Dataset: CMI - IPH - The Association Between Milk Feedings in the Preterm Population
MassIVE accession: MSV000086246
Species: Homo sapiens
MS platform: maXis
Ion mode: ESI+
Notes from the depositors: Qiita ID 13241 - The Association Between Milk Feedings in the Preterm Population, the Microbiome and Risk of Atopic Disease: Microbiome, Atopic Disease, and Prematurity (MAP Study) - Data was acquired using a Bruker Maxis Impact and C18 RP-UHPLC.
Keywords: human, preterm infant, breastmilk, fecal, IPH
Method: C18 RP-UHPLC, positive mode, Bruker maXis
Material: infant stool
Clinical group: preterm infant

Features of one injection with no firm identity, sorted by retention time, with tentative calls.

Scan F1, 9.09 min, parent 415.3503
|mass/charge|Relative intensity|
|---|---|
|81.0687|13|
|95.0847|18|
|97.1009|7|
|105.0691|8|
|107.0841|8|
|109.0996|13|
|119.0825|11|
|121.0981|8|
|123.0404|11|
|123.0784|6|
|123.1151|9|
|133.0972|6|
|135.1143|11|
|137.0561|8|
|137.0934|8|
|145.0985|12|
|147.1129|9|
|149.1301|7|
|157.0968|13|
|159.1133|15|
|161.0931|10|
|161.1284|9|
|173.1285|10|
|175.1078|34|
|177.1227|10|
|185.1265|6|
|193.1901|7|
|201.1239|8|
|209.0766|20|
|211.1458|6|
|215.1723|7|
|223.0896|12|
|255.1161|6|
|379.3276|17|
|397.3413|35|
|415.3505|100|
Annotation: Neutral losses: H2O to 397.3413, 2 H2O to 379.3276. Fragments with one fitting formula: 97.1009 C7H13+.

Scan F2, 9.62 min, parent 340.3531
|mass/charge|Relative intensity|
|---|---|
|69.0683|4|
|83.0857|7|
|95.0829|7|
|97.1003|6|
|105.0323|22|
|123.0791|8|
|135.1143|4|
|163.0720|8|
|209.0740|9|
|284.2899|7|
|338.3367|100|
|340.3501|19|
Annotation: Fragments with one fitting formula: 97.1003 C7H13+, 83.0857 C6H11+.

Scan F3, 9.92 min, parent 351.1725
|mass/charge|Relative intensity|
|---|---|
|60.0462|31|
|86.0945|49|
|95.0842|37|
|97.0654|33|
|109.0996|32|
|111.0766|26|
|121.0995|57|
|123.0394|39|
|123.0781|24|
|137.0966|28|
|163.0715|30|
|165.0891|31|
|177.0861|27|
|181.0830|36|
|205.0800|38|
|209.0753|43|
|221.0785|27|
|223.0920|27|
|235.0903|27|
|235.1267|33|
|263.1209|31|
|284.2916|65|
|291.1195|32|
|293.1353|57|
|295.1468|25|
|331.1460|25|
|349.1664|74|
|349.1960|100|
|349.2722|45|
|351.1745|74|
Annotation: Fragments with one fitting formula: 137.0966 C9H13O+, 97.0654 C6H9O+.

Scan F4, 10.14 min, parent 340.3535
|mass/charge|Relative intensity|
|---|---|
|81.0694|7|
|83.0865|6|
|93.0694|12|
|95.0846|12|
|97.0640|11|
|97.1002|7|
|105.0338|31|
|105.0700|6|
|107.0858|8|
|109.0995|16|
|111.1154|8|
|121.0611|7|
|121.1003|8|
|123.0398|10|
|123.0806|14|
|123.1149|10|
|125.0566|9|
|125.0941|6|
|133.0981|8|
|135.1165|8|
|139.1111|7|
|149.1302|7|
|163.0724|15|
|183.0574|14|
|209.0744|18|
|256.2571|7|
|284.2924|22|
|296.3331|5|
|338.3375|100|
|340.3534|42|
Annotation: Neutral losses: C4H8 to 284.2924. Fragments with one fitting formula: 135.1165 C10H15+, 107.0858 C8H11+, 105.0700 C8H9+, 97.1002 C7H13+, 93.0694 C7H9+, 83.0865 C6H11+, 81.0694 C6H9+.

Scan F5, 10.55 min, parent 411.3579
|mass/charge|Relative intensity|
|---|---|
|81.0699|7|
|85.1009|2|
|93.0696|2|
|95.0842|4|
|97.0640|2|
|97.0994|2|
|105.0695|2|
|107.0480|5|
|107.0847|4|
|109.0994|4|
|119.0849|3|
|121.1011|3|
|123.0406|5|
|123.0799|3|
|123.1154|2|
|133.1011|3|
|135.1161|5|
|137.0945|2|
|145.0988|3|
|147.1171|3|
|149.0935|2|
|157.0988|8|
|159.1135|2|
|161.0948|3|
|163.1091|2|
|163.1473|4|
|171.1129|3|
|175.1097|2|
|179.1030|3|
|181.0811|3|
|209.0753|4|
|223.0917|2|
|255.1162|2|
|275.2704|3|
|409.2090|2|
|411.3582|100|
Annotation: Fragments with one fitting formula: 147.1171 C11H15+, 133.1011 C10H13+, 121.1011 C9H13+, 119.0849 C9H11+, 105.0695 C8H9+, 93.0696 C7H9+, 85.1009 C6H13+, 81.0699 C6H9+.
